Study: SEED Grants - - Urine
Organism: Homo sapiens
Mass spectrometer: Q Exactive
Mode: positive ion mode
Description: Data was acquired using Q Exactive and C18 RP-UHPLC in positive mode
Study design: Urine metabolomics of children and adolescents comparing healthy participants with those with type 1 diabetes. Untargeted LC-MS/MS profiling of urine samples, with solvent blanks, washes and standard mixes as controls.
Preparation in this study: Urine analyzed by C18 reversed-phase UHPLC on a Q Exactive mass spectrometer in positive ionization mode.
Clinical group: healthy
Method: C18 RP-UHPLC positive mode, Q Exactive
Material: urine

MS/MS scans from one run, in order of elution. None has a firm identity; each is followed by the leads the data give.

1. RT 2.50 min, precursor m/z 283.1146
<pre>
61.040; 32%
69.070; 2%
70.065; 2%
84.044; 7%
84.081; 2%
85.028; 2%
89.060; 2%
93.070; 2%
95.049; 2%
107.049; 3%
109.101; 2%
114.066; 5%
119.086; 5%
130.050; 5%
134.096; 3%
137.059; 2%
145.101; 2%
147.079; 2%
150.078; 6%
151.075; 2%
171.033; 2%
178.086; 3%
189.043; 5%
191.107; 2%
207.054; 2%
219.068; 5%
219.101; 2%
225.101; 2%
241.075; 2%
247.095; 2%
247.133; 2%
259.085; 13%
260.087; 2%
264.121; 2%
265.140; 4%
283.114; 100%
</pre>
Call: Small ions: 150.078 C6H8N5+, 145.101 C11H13+, 134.096 C9H12N+, 130.050 C5H8NO3+, 119.086 C9H11+, 114.066 C4H8N3O+, 109.101 C8H13+, 107.049 C7H7O+, 95.049 C6H7O+, 93.070 C7H9+, 89.060 C4H9O2+, 85.028 C4H5O2+, 84.081 C5H10N+, 84.044 C4H6NO+, 70.065 C4H8N+, 69.070 C5H9+.

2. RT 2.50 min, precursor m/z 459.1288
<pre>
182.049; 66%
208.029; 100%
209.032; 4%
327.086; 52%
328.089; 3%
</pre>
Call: Likely CSc1nc(NC(=O)NC(C(=O)O)C(C)O)c2ncn(C3OC(CO)C(O)C3O)c2n1 (C16H22N6O8S, [M+H]+).
Peak formulas, by exact mass: m/z 182.049 C6H8N5S+; m/z 208.029 C7H6N5OS+; m/z 327.086 C11H15N6O4S+ (*n1cnc2c(NC(=O)NC(C(=O)O)C(C)O)nc(SC)nc21)
Candidates for C16H22N6O8S [M+H]+, with the chance of each: 0.74 CSc1nc(NC(=O)NC(C(=O)O)C(C)O)c2ncn(C3OC(CO)C(O)C3O)c2n1; 0.26 not listed

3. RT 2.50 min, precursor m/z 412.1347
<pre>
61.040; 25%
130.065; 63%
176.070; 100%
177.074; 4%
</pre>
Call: Ranked ion formulas (unconfirmed): C17H22N3O9+ 0.90. If right, neutral C17H21N3O9, [M+H]+. Assuming C17H22N3O9+: fragments: 176.070 C10H10NO2+, 130.065 C9H8N+.

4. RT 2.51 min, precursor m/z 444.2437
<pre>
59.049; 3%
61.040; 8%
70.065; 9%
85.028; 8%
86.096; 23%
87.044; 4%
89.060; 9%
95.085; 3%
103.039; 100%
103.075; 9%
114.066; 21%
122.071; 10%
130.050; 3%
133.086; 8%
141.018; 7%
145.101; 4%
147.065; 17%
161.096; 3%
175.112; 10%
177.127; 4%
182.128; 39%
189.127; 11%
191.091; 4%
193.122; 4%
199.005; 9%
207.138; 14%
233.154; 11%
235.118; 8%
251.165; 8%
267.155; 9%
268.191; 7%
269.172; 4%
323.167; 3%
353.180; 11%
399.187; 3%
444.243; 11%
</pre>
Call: Tentative composition C18H38NO11+.
Peak formulas, by exact mass: m/z 85.028 C4H5O2+; m/z 89.060 C4H9O2+; m/z 103.039 C4H7O3+; m/z 103.075 C5H11O2+; m/z 133.086 C6H13O3+; m/z 141.018 C6H5O4+; m/z 145.101 C11H13+; m/z 147.065 C6H11O4+; m/z 175.112 C12H15O+; m/z 177.127 C12H17O+; m/z 189.127 C13H17O+; m/z 191.091 C8H15O5+; m/z 193.122 C12H17O2+; m/z 207.138 C13H19O2+; m/z 233.154 C15H21O2+; m/z 235.118 C10H19O6+; m/z 268.191 C15H26NO3+; m/z 353.180 C15H29O9+; m/z 444.243 C18H38NO11+ (precursor)

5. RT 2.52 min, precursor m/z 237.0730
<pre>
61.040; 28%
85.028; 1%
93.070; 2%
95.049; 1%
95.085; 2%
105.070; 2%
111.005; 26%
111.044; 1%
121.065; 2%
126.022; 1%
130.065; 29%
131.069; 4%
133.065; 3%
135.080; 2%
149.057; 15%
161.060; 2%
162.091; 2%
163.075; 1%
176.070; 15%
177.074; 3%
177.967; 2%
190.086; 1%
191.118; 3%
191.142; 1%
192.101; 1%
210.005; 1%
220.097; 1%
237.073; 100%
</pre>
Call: Tentative composition C10H14NaO5+.

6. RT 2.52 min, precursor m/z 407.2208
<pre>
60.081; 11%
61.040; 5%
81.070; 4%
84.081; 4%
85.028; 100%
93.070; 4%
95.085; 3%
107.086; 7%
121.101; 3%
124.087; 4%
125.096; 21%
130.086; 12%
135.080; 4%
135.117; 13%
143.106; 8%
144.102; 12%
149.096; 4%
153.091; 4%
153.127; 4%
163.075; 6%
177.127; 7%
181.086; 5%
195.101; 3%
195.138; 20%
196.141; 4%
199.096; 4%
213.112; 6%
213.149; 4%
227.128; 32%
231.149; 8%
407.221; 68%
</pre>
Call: Ion C18H35N2O6S+, likely [M+H]+ of C18H34N2O6S; structure open. A better scan would help confirm this.
Peak formulas, by exact mass: m/z 60.081 C3H10N+; m/z 81.070 C6H9+; m/z 84.081 C5H10N+; m/z 85.028 C4H5O2+; m/z 107.086 C8H11+; m/z 125.096 C8H13O+; m/z 130.086 C6H12NO2+; m/z 135.117 C10H15+; m/z 143.106 C8H15O2+; m/z 144.102 C7H14NO2+; m/z 153.127 C10H17O+; m/z 163.075 C10H11O2+; m/z 177.127 C12H17O+; m/z 181.086 C10H13O3+; m/z 195.138 C12H19O2+; m/z 213.112 C11H17O4+; m/z 227.128 C12H19O4+; m/z 407.221 C18H35N2O6S+ (precursor)
Candidates for C18H34N2O6S [M+H]+, with the chance of each: 0.15 CCCCCC(CC(=O)OC(CC(=O)[O-])C[N+](C)(C)C)SCC(N)C(=O)O (in silico); 0.85 not listed

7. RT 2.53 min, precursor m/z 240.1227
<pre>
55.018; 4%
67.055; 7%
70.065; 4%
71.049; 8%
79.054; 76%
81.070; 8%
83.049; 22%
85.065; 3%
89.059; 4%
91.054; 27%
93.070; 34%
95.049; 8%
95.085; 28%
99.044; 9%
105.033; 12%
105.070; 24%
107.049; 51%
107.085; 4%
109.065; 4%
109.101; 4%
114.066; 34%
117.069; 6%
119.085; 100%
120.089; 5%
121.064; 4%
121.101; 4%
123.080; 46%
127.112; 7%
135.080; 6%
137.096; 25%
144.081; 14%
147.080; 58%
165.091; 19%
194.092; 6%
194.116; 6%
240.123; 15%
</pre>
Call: A weak lead: FA 10:3;O amide of glycine, C12H17NO4, [M+H]+.
Peak formulas, by exact mass: m/z 67.055 C5H7+; m/z 71.049 C4H7O+; m/z 79.054 C6H7+; m/z 81.070 C6H9+; m/z 83.049 C5H7O+; m/z 89.059 C4H9O2+; m/z 91.054 C7H7+; m/z 93.070 C7H9+; m/z 95.049 C6H7O+; m/z 95.085 C7H11+; m/z 99.044 C5H7O2+; m/z 105.033 C7H5O+; m/z 105.070 C8H9+; m/z 107.049 C7H7O+; m/z 109.101 C8H13+; m/z 117.069 C9H9+; m/z 119.085 C9H11+; m/z 123.080 C8H11O+; m/z 127.112 C8H15O+; m/z 135.080 C9H11O+; m/z 137.096 C9H13O+; m/z 144.081 C10H10N+; m/z 147.080 C10H11O+; m/z 165.091 C10H13O2+; m/z 194.116 C11H16NO2+; m/z 240.123 C12H18NO4+ (precursor)

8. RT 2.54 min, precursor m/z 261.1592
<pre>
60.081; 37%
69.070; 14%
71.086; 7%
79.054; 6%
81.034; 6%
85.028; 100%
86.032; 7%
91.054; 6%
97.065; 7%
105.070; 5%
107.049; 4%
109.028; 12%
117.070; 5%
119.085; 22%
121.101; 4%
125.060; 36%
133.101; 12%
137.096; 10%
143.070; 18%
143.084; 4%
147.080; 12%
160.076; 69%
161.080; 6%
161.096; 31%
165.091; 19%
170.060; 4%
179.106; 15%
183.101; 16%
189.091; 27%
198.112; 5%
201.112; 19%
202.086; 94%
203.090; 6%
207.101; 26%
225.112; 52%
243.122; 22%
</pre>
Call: Likely COC(=O)C(Cc1c[nH]c2ccccc12)[N+](C)(C)C (C15H21N2O2, [M]+).
Peak formulas, by exact mass: m/z 60.081 C3H10N+ protonated trimethylamine; m/z 69.070 C5H9+; m/z 71.086 C5H11+; m/z 79.054 C6H7+; m/z 81.034 C5H5O+; m/z 85.028 C4H5O2+; m/z 91.054 C7H7+; m/z 97.065 C6H9O+; m/z 105.070 C8H9+; m/z 107.049 C7H7O+; m/z 109.028 C6H5O2+; m/z 117.070 C9H9+; m/z 119.085 C9H11+; m/z 121.101 C9H13+; m/z 125.060 C7H9O2+; m/z 133.101 C10H13+; m/z 137.096 C9H13O+; m/z 147.080 C10H11O+; m/z 160.076 C10H10NO+; m/z 161.096 C11H13O+; m/z 165.091 C10H13O2+; m/z 179.106 C11H15O2+; m/z 189.091 C12H13O2+; m/z 202.086 C12H12NO2+ (*C(Cc1c[nH]c2ccccc12)C(=O)OC)
Candidates for C15H21N2O2 [M]+, with the chance of each: 0.72 COC(=O)C(Cc1c[nH]c2ccccc12)[N+](C)(C)C; 0.28 not listed

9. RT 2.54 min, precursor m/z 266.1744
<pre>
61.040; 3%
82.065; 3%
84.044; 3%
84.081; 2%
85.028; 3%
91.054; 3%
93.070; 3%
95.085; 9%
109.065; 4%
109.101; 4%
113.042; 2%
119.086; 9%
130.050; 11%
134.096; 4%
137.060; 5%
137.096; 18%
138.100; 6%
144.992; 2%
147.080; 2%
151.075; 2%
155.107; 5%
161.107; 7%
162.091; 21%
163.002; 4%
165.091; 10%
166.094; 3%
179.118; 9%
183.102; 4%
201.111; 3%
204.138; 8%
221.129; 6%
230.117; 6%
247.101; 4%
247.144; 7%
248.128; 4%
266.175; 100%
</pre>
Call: Tentative composition C15H24NO3+. This spectrum alone may not be enough to confirm it.
Peak formulas, by exact mass: m/z 82.065 C5H8N+; m/z 84.044 C4H6NO+; m/z 84.081 C5H10N+; m/z 85.028 C4H5O2+; m/z 91.054 C7H7+; m/z 93.070 C7H9+; m/z 95.085 C7H11+; m/z 109.065 C7H9O+; m/z 109.101 C8H13+; m/z 119.086 C9H11+; m/z 130.050 C5H8NO3+; m/z 134.096 C9H12N+; m/z 137.060 C8H9O2+; m/z 137.096 C9H13O+; m/z 147.080 C10H11O+; m/z 151.075 C9H11O2+; m/z 155.107 C9H15O2+; m/z 162.091 C10H12NO+; m/z 165.091 C10H13O2+; m/z 183.102 C10H15O3+; m/z 204.138 C13H18NO+; m/z 266.175 C15H24NO3+ (precursor)

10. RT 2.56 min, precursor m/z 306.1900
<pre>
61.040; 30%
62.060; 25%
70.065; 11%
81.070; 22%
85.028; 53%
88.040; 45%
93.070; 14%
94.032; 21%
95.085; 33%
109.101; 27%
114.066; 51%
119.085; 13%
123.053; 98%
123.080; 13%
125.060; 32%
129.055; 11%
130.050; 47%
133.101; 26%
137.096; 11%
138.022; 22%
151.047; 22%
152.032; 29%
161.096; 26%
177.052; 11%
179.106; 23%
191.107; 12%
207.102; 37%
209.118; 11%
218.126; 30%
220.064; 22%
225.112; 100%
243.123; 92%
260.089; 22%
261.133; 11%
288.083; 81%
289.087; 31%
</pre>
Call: Tentative composition C14H28NO6+. Another ion of the same compound would help confirm this.
Peak formulas, by exact mass: m/z 62.060 C2H8NO+; m/z 70.065 C4H8N+; m/z 81.070 C6H9+; m/z 85.028 C4H5O2+; m/z 88.040 C3H6NO2+; m/z 93.070 C7H9+; m/z 95.085 C7H11+; m/z 109.101 C8H13+; m/z 119.085 C9H11+; m/z 123.080 C8H11O+; m/z 129.055 C6H9O3+; m/z 130.050 C5H8NO3+; m/z 133.101 C10H13+; m/z 137.096 C9H13O+; m/z 161.096 C11H13O+; m/z 179.106 C11H15O2+; m/z 191.107 C12H15O2+; m/z 207.102 C12H15O3+; m/z 209.118 C12H17O3+; m/z 225.112 C12H17O4+; m/z 243.123 C12H19O5+; m/z 261.133 C12H21O6+

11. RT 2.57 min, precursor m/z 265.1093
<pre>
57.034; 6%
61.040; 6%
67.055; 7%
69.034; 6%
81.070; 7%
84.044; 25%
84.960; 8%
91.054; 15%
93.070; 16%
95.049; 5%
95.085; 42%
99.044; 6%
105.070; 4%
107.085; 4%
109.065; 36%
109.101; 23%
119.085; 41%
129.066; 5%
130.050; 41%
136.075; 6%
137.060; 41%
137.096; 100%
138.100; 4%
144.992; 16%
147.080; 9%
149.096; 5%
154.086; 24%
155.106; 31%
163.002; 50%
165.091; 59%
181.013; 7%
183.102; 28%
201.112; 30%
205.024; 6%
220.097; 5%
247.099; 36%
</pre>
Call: Precursor loses H2O to 247.099. Small ions: 155.106 C9H15O2+, 149.096 C10H13O+, 137.096 C9H13O+, 136.075 C8H10NO+, 119.085 C9H11+, 109.101 C8H13+, 109.065 C7H9O+, 99.044 C5H7O2+, 95.085 C7H11+, 95.049 C6H7O+, 93.070 C7H9+, 91.054 C7H7+, 84.044 C4H6NO+, 81.070 C6H9+, 69.034 C4H5O+, 67.055 C5H7+, 57.034 C3H5O+.

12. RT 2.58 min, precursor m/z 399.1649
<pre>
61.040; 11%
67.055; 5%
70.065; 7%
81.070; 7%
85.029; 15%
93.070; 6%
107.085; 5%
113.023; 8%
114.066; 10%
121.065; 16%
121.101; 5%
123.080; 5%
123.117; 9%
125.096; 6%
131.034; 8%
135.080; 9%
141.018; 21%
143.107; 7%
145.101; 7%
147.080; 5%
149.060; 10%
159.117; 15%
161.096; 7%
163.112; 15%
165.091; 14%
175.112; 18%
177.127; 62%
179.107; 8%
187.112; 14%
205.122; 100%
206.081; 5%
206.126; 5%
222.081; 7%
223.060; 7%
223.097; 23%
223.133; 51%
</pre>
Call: Tentative composition C19H27O9+.
Peak formulas, by exact mass: m/z 67.055 C5H7+; m/z 81.070 C6H9+; m/z 85.029 C4H5O2+; m/z 93.070 C7H9+; m/z 107.085 C8H11+; m/z 113.023 C5H5O3+; m/z 121.065 C8H9O+; m/z 121.101 C9H13+; m/z 123.080 C8H11O+; m/z 123.117 C9H15+; m/z 125.096 C8H13O+; m/z 131.034 C5H7O4+; m/z 135.080 C9H11O+; m/z 141.018 C6H5O4+; m/z 143.107 C8H15O2+; m/z 145.101 C11H13+; m/z 147.080 C10H11O+; m/z 149.060 C9H9O2+; m/z 159.117 C12H15+; m/z 161.096 C11H13O+; m/z 163.112 C11H15O+; m/z 165.091 C10H13O2+; m/z 175.112 C12H15O+; m/z 177.127 C12H17O+; m/z 179.107 C11H15O2+; m/z 187.112 C13H15O+; m/z 205.122 C13H17O2+; m/z 223.060 C11H11O5+; m/z 223.097 C12H15O4+; m/z 223.133 C13H19O3+

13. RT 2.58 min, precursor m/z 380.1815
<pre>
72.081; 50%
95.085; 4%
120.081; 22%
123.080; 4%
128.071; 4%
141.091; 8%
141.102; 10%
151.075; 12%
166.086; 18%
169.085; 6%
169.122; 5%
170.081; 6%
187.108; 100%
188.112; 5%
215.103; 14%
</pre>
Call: Tentatively Asp-Val-Phe, CC(C)C(NC(=O)C(N)CC(=O)O)C(=O)NC(Cc1ccccc1)C(=O)O or a related isomer (C18H25N3O6, [M+H]+).
Peak formulas, by exact mass: m/z 72.081 C4H10N+; m/z 120.081 C8H10N+; m/z 123.080 C8H11O+; m/z 128.071 C6H10NO2+; m/z 141.091 C8H13O2+; m/z 141.102 C7H13N2O+; m/z 151.075 C9H11O2+; m/z 166.086 C9H12NO2+; m/z 169.085 C9H13O3+; m/z 169.122 C10H17O2+; m/z 170.081 C8H12NO3+; m/z 187.108 C8H15N2O3+; m/z 215.103 C9H15N2O4+
Candidates for C18H25N3O6 [M+H]+, with the chance of each: 0.29 Asp-Val-Phe, CC(C)C(NC(=O)C(N)CC(=O)O)C(=O)NC(Cc1ccccc1)C(=O)O; 0.71 not listed

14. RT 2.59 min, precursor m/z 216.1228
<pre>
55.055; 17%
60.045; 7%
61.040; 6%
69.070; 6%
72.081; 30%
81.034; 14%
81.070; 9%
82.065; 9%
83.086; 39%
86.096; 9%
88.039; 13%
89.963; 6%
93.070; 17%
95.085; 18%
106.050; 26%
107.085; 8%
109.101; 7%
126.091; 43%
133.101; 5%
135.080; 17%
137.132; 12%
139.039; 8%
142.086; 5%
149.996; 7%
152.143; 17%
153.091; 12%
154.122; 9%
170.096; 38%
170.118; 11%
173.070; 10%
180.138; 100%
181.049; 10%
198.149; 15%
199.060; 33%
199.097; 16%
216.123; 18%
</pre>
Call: Ion C10H18NO4+, likely [M+H]+ of C10H17NO4; structure open.
Peak formulas, by exact mass: m/z 55.055 C4H7+; m/z 60.045 C2H6NO+; m/z 69.070 C5H9+; m/z 72.081 C4H10N+; m/z 81.034 C5H5O+; m/z 81.070 C6H9+; m/z 82.065 C5H8N+; m/z 83.086 C6H11+; m/z 86.096 C5H12N+; m/z 88.039 C3H6NO2+; m/z 93.070 C7H9+; m/z 95.085 C7H11+; m/z 106.050 C3H8NO3+; m/z 107.085 C8H11+; m/z 109.101 C8H13+; m/z 126.091 C7H12NO+; m/z 135.080 C9H11O+; m/z 139.039 C7H7O3+; m/z 142.086 C7H12NO2+; m/z 153.091 C9H13O2+; m/z 154.122 C9H16NO+; m/z 170.118 C9H16NO2+; m/z 199.097 C10H15O4+; m/z 216.123 C10H18NO4+ (precursor)

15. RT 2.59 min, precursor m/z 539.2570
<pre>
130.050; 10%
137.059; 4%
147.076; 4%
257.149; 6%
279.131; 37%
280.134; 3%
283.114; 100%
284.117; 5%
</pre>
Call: Ion C24H40N2NaO10+, likely [M+Na]+ of C24H40N2O10; structure open.
Peak formulas, by exact mass: m/z 130.050 C5H8NO3+; m/z 147.076 C5H11N2O3+; m/z 257.149 C12H21N2O4+; m/z 279.131 C12H20N2NaO4+
